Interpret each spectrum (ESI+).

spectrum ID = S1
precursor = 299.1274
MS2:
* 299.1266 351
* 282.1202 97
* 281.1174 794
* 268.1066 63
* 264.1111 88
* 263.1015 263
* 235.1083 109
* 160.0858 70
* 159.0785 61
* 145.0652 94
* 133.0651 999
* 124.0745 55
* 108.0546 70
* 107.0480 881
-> Tentatively Enterolactone, O=C1OCC(Cc2cccc(O)c2)C1Cc1cccc(O)c1 or a related isomer (C18H18O4, [M+H]+). This scan alone may not settle the call. Elutes at 4.0 min.
Structure candidates for C18H18O4 [M+H]+, most likely first: Enterolactone, O=C1OCC(Cc2cccc(O)c2)C1Cc1cccc(O)c1 (31%); 3,4-bis[(4-hydroxyphenyl)methyl]oxolan-2-one, O=C1OCC(Cc2ccc(O)cc2)C1Cc1ccc(O)cc1 (6%); none of these (63%)
Peak assignments: 107.0480 C7H7O+; 133.0651 C9H9O+; 145.0652 C10H9O+; 281.1174 C18H17O3+; 299.1266 precursor

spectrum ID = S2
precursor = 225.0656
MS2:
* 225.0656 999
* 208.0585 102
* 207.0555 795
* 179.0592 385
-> Likely phenazine-1-carboxylic acid, O=C(O)c1cccc2nc3ccccc3nc12 (C13H8N2O2, [M+H]+). Class: Diazanaphthalenes. Elutes at 4.0 min.
Structure candidates for C13H8N2O2 [M+H]+, most likely first: phenazine-1-carboxylic acid, O=C(O)c1cccc2nc3ccccc3nc12 (89%); none of these (11%)
Peak assignments: 179.0592 C12H7N2+; 207.0555 C13H7N2O+; 225.0656 precursor

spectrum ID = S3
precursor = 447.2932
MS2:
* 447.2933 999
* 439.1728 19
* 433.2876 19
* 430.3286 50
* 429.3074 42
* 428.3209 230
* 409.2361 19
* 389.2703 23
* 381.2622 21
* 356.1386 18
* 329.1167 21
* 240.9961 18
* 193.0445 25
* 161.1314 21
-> Best ion formula, uncertain: C21H44NaO8+. Another ion of the same compound would help confirm this. Elutes at 4.1 min.

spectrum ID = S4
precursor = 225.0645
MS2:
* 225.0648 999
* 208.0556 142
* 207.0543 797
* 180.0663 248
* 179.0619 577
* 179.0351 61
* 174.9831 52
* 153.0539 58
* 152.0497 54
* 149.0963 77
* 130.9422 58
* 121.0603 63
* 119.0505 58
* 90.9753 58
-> Neutral losses: H2O to 207.0543. Formula: undetermined. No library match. Elutes at 4.0 min.

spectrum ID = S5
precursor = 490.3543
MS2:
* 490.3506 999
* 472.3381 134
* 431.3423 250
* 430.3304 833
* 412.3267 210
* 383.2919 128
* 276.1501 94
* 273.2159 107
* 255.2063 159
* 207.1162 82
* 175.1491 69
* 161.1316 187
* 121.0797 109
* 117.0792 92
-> Best ion formula, uncertain: C29H48NO5+. This scan alone may not settle the call. Elutes at 4.2 min.

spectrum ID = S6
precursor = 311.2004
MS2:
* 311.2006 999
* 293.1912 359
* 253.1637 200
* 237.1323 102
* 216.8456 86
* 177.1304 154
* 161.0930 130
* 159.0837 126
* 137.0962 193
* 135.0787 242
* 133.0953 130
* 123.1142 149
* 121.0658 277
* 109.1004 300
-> Composition C21H27O2+; not identified further. This scan alone may not settle the call. Elutes at 4.2 min.

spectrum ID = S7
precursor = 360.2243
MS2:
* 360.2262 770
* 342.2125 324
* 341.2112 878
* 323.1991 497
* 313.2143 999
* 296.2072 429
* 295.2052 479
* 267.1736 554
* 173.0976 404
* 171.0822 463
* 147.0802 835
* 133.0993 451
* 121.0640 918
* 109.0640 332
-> Neutral losses: CH2O2 + H2O to 296.2072. Formula: undetermined. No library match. Elutes at 4.3 min.

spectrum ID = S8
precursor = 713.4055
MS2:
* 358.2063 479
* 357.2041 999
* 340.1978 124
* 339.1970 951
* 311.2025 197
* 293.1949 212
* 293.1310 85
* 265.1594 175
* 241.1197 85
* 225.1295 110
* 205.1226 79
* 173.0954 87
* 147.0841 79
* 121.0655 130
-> Best ion formula, uncertain: C44H57O8+. Another ion of the same compound would help confirm this. Elutes at 4.2 min.

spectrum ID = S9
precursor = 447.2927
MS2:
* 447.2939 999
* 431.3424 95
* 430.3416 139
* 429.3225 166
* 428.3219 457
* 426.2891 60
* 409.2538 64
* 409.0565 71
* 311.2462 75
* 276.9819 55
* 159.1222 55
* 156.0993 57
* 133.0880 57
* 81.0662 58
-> Best ion formula, uncertain: C21H44NaO8+. Another ion of the same compound would help confirm this. Elutes at 4.1 min.

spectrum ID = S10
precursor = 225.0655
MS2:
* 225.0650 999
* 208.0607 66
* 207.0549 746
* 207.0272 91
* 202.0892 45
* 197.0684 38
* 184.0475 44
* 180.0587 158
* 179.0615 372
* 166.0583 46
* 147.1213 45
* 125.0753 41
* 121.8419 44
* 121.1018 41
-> Likely phenazine-1-carboxylic acid, O=C(O)c1cccc2nc3ccccc3nc12 (C13H8N2O2, [M+H]+). Class: Diazanaphthalenes. This scan alone may not settle the call. Elutes at 4.0 min.
Structure candidates for C13H8N2O2 [M+H]+, most likely first: phenazine-1-carboxylic acid, O=C(O)c1cccc2nc3ccccc3nc12 (88%); none of these (12%)
Peak assignments: 207.0549 C13H7N2O+; 225.0650 precursor

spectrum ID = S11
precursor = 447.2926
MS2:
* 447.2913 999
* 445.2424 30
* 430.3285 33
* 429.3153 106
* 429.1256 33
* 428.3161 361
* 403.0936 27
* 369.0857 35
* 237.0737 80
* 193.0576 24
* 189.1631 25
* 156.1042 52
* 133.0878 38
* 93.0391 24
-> Best ion formula, uncertain: C21H44NaO8+. Another ion of the same compound would help confirm this. Elutes at 4.1 min.

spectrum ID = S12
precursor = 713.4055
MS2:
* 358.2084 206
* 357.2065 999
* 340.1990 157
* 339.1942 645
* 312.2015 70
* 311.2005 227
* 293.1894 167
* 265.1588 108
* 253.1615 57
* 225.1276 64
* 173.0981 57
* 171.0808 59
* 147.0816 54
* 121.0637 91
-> Composition C44H57O8+; not identified further. Elutes at 4.1 min.

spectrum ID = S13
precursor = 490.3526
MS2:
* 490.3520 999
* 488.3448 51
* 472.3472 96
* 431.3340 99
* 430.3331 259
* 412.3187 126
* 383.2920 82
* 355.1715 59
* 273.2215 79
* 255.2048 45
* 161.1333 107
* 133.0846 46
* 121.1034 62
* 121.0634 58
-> Best ion formula, uncertain: C29H48NO5+. Elutes at 4.3 min.

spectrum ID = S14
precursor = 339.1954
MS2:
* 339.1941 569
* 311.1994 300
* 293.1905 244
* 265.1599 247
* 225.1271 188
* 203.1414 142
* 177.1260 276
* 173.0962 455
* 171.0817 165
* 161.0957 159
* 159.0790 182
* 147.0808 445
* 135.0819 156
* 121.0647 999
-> Composition C22H27O3+; not identified further. This scan alone may not settle the call. Elutes at 4.1 min.
Structure candidates, most likely first: vamorolone, CC1CC2C3CCC4=CC(=O)C=CC4(C)C3=CCC2(C)C1(O)C(=O)CO as [M+H-H2O]+ (20%); C=C1CC2C3CCC4=CC(=O)C=CC4(C)C3=CCC2(C)C1(O)C(C)=O as [M+H]+ (18%); CC12C=CC(=O)C=C1CCC1C2C=CC2(C)C1CCC21CCC(=O)O1 as [M+H]+ (11%); CC1CC2C3CCC4=CC(=O)C=CC4(C)C3C=CC2(C)C1(O)C(=O)CO as [M+H-H2O]+ (9%); none of these (42%)
Peak assignments: 121.0647 C8H9O+; 147.0808 C10H11O+; 161.0957 C11H13O+; 173.0962 C12H13O+; 177.1260 C12H17O+; 225.1271 C16H17O+; 311.1994 C21H27O2+; 339.1941 precursor

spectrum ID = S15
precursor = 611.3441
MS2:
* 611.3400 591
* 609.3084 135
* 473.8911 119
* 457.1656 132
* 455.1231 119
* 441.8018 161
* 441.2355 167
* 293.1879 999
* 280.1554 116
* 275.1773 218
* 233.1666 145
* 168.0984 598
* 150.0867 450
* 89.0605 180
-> Likely formula C33H46N4O7 ([M+H]+, ion C33H47N4O7+). Class: Tetrapyrroles and derivatives. This scan alone may not settle the call. Elutes at 4.3 min.
Peak assignments: 150.0867 C4H12N3O3+; 168.0984 C4H14N3O4+; 280.1554 C18H20N2O+•; 293.1879 C19H23N3+•; 611.3400 precursor

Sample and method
Organism: Homo sapiens
Mass spectrometer: maXis
Study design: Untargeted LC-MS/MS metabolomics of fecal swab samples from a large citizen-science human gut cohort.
Material: feces
Extract: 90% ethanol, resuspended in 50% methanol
Clinical group: unhealthy (not otherwise specified)
Dataset: AmericanGut3K dataset
Tags: Fecal
Accession: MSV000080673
